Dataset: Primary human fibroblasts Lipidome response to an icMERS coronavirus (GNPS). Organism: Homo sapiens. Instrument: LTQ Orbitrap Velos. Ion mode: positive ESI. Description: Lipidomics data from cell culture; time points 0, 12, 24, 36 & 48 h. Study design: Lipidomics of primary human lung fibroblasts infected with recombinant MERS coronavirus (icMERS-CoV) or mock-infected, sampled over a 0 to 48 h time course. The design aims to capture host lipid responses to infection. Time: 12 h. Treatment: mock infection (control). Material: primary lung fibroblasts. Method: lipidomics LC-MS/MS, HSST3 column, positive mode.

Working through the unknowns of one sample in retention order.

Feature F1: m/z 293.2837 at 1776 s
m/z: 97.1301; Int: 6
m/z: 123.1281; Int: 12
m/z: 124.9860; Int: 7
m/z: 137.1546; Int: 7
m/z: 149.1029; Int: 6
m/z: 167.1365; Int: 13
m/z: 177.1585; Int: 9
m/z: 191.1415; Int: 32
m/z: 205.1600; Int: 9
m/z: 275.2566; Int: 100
The ion is C20H37O+. A better scan would help confirm this. Some main peaks are unassigned, so the spectrum may be mixed.

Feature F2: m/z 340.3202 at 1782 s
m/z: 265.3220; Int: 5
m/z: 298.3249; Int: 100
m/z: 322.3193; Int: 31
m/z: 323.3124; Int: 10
The ion is C21H42NO2+. A better scan would help confirm this.

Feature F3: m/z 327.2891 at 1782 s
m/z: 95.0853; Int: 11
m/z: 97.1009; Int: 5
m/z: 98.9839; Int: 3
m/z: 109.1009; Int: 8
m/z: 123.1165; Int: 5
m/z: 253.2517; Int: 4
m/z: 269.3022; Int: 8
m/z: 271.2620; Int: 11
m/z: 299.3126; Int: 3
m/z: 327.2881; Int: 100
Likely the lipid MG 17:0 (C20H40O4, [M+H-H2O]+). Confidence 0.76.
Peaks: 327.2881 C20H39O3+ (precursor); 271.2620 C17H35O2+ loss of C3H4O; 253.2517 C17H33O+ loss of C3H6O2; 123.1165 C9H15+; 109.1009 C8H13+; 97.1009 C7H13+; 95.0853 C7H11+

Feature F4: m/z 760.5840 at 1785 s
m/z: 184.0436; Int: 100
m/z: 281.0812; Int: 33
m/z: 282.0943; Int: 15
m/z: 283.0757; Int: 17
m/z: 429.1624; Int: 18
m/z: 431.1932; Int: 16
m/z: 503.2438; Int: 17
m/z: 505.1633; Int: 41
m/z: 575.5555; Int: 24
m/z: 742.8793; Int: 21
Best ion formula, uncertain: C42H83NO8P+.

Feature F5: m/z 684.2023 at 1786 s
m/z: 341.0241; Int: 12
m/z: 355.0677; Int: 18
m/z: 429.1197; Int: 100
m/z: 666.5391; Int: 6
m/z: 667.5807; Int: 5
Likely siloxane background ion. A better scan would help confirm this. Confidence 0.93.

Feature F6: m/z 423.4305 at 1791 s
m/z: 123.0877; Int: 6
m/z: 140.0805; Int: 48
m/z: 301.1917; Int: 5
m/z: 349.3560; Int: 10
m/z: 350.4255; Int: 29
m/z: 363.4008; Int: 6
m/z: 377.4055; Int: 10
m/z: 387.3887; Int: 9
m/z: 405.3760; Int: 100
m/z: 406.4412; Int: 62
The ion is C27H55N2O+. A better scan would help confirm this.

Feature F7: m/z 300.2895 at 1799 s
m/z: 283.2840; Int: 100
Tentatively the lipid SPB 18:1;O2 (C18H37NO2, [M+H]+). Confidence 0.52.

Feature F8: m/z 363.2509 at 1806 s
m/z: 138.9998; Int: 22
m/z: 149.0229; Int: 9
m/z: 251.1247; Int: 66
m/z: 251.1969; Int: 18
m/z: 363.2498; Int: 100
[M+Na]+ of C20H36O4; probably Bis(2-ethylhexyl), CCCCC(CC)COC(=O)C=CC(=O)OCC(CC)CCCC or a near isomer. Confidence 0.76.
Possible structures for C20H36O4 [M+Na]+ (probability): Bis(2-ethylhexyl), CCCCC(CC)COC(=O)C=CC(=O)OCC(CC)CCCC 38%; 2-Butenedioic acid (2Z)-, dioctyl ester, CCCCCCCCOC(=O)C=CC(=O)OCCCCCCCC 7%; bis(6-methylheptyl) (Z)-but-2-enedioate, CC(C)CCCCCOC(=O)C=CC(=O)OCCCCCC(C)C 3%; other 52%
Peaks: 363.2498 C20H36NaO4+ (precursor); 251.1969 C14H28NaO2+ loss of C6H8O2; 251.1247 C12H20NaO4+ loss of C8H16; 138.9998 C4H4NaO4+

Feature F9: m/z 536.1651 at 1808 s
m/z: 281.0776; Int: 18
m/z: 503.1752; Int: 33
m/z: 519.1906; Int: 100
Likely siloxane background ion. A better scan would help confirm this. Confidence 0.93.

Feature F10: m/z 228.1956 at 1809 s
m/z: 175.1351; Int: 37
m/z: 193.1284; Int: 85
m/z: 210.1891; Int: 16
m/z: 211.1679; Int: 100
The ion is C13H26NO2+. A better scan would help confirm this.

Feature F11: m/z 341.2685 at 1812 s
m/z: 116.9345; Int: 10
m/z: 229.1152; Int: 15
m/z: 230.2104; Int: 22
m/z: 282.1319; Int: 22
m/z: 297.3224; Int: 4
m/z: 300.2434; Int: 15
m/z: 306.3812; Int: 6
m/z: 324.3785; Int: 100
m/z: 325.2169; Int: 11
Best ion formula, uncertain: C20H37O4+. Another ion of the same compound would help confirm this. Some main peaks are unassigned, so the spectrum may be mixed.

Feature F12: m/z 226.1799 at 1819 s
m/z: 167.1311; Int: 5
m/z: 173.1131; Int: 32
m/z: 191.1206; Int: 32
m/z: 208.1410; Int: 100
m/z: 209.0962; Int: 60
The ion is C13H24NO2+. A better scan would help confirm this. Some main peaks are unassigned, so the spectrum may be mixed.

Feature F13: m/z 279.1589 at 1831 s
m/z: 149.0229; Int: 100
Tentatively Dibutyl phthalate, CCCCOC(=O)c1ccccc1C(=O)OCCCC or a related isomer (C16H22O4, [M+H]+). Class: Benzene and substituted derivatives. Confidence 0.52.
Possible structures for C16H22O4 [M+H]+ (probability): Dibutyl phthalate, CCCCOC(=O)c1ccccc1C(=O)OCCCC 52%; Diisobutyl phthalate, CC(C)COC(=O)c1ccccc1C(=O)OCC(C)C 7%; MEHP, CCCCC(CC)COC(=O)c1ccccc1C(=O)O 5%; other 36%
Peaks: 149.0229 C8H5O3+ loss of C8H18O

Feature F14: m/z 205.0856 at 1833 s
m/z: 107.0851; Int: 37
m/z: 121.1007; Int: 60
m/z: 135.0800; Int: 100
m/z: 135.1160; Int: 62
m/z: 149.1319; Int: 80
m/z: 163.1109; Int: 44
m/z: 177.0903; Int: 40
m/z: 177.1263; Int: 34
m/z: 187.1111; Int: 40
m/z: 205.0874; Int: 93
The ion is C12H13O3+.

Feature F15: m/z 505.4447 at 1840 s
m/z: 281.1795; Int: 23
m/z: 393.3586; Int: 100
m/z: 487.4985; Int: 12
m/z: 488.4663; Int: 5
Candidate ion formulas, none certain: C30H57N4O2+ (score 0.09, explains 52%). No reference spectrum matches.

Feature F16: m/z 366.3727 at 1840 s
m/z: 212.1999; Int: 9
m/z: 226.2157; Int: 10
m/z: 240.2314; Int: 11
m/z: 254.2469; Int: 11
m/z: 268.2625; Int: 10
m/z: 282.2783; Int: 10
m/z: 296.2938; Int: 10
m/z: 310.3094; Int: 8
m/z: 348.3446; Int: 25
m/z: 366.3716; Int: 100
The ion is C24H48NO+. Class: Fatty Acyls. Confidence 1.00.
Peaks: 366.3716 C24H48NO+ (precursor); 310.3094 C20H40NO+ loss of C4H8; 296.2938 C19H38NO+ loss of C5H10; 282.2783 C18H36NO+ loss of C6H12; 268.2625 C17H34NO+ loss of C7H14; 254.2469 C16H32NO+ loss of C8H16; 240.2314 C15H30NO+ loss of C9H18; 226.2157 C14H28NO+ loss of C10H20; 212.1999 C13H26NO+ loss of C11H22

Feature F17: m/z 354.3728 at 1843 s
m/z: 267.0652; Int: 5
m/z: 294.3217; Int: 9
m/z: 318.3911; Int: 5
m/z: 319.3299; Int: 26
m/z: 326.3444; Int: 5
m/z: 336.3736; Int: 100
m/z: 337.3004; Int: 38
Best ion formula, uncertain: C23H48NO+. A better scan would help confirm this. Some main peaks are unassigned, so the spectrum may be mixed.

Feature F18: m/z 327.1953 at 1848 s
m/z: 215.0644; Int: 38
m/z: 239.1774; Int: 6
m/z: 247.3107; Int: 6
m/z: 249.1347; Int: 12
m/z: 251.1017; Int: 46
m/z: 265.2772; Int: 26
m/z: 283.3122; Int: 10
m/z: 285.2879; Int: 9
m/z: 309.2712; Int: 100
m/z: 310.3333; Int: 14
The ion is C21H27O3+. A better scan would help confirm this.

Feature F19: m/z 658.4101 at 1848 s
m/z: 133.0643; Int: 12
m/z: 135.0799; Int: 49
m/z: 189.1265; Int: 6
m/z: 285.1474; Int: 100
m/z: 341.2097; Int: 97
C41H56NO6+; most likely C41H52O6 as [M+NH4]+. No structure assigned. Confidence 0.87.
Possible structures for C41H52O6 [M+NH4]+ (probability): CC(C)(C)c1ccc(OCC(O)COc2ccc(C(C)(C)c3ccc(OCC(O)COc4ccc(C(C)(C)C)cc4)cc3)cc2)cc1 (in silico) 22%; other 78%
Peaks: 341.2097 C22H29O3+; 285.1474 C18H21O3+; 189.1265 C13H17O+; 135.0799 C9H11O+; 133.0643 C9H9O+

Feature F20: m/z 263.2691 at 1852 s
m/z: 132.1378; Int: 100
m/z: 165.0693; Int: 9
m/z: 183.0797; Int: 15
Best ion formula, uncertain: C14H35N2O2+. Confidence 0.84.
Peaks: 132.1378 C7H18NO+ loss of C7H17NO

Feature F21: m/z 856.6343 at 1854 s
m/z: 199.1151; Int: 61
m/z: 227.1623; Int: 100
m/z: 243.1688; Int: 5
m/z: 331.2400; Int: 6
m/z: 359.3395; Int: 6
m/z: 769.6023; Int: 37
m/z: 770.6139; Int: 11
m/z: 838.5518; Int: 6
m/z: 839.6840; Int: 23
[M+NH4]+ of C44H86O14; probably CCCCCCCCCCCC(=O)OCCOCCOCCOCCOCCOCCOCCOCCOCCOCCOCCOC(=O)CCCCCCCCC or a near isomer. A better scan would help confirm this. Confidence 0.71.
Possible structures for C44H86O14 [M+NH4]+ (probability): CCCCCCCCCCCC(=O)OCCOCCOCCOCCOCCOCCOCCOCCOCCOCCOCCOC(=O)CCCCCCCCC 71%; other 29%
Peaks: 769.6023 C41H85O12+ loss of C3H5NO2; 331.2400 C25H31+; 227.1623 C13H23O3+

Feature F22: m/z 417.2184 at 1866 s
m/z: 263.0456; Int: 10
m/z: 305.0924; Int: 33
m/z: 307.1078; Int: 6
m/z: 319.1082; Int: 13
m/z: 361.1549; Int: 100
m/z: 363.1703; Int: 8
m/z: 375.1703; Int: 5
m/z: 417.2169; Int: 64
Neutral losses: C4H8 to 361.1549. Candidate ion formulas, none certain: C24H34O4P+ (score 0.31, explains 100%). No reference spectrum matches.

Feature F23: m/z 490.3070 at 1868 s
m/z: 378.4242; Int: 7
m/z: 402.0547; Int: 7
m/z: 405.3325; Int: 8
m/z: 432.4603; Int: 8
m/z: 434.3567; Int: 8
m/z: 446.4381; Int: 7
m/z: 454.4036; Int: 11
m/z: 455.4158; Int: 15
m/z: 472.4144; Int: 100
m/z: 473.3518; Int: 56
Best ion formula, uncertain: C28H45NO4P+. Another ion of the same compound would help confirm this. Some main peaks are unassigned, so the spectrum may be mixed.

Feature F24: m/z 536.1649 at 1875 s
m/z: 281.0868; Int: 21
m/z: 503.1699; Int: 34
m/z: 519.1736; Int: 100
Likely siloxane background ion. A better scan would help confirm this. Confidence 0.93.

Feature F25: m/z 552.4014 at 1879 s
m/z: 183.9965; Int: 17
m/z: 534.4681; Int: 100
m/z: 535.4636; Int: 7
The ion is C28H59NO7P+. A better scan would help confirm this. Some main peaks are unassigned, so the spectrum may be mixed.

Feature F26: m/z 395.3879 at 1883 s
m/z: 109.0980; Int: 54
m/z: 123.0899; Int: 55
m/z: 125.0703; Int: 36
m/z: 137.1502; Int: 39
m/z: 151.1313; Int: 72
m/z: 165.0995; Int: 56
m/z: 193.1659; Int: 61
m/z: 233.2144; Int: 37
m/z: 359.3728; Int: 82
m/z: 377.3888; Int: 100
The ion is C26H51O2+. A better scan would help confirm this. Some main peaks are unassigned, so the spectrum may be mixed.

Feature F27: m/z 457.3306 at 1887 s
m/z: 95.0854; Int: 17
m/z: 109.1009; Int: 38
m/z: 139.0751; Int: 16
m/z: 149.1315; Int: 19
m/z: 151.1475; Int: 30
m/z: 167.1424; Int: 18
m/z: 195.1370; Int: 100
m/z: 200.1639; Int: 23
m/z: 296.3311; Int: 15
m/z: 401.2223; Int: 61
Small ions: 151.1475 C11H19+, 109.1009 C8H13+, 95.0854 C7H11+. No formula scored well. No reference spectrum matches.

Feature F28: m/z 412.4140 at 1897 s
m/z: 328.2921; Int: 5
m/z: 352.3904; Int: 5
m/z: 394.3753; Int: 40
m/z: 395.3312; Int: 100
Best ion formula, uncertain: C26H54NO2+. Some main peaks are unassigned, so the spectrum may be mixed.

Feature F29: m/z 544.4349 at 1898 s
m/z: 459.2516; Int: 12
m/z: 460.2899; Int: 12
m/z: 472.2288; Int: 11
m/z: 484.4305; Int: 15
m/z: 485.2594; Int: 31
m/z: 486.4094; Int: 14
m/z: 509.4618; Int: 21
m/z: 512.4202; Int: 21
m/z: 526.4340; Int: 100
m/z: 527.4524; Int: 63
Best ion formula, uncertain: C34H58NO4+. A better scan would help confirm this.

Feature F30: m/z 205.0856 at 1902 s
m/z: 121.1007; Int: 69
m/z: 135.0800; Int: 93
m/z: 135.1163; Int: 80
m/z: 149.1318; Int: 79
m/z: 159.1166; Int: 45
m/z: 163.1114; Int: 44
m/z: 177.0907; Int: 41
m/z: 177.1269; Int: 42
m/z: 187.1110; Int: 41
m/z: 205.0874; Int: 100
The ion is C12H13O3+.

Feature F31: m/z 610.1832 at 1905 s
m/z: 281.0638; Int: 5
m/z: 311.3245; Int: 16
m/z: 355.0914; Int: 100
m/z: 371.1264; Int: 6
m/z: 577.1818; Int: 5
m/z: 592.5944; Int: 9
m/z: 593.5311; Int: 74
Likely siloxane background ion. A better scan would help confirm this. Confidence 0.93.

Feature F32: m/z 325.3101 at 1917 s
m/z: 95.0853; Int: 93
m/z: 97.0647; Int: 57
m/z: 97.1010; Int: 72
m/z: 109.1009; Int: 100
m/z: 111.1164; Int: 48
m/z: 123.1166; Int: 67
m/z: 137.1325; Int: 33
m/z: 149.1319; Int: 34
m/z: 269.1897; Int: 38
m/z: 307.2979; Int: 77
C21H41O2+; most likely C21H40O2 as [M+H]+. No structure assigned. Confidence 0.91.
Peaks: 307.2979 C21H39O+ loss of H2O; 149.1319 C11H17+ loss of C10H24O2; 137.1325 C10H17+ loss of C11H24O2; 123.1166 C9H15+; 111.1164 C8H15+; 109.1009 C8H13+; 97.1010 C7H13+; 97.0647 C6H9O+; 95.0853 C7H11+

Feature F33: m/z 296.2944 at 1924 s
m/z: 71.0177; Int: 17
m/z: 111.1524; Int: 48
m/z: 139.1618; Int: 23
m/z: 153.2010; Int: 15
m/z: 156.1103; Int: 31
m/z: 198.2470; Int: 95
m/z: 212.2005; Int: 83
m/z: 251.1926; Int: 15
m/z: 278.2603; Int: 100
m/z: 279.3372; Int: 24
C19H38NO+; most likely C19H37NO as [M+H]+. No structure assigned.

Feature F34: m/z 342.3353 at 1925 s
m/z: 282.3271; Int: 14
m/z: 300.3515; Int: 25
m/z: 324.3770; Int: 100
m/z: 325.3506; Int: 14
The ion is C21H44NO2+. A better scan would help confirm this. Some main peaks are unassigned, so the spectrum may be mixed.
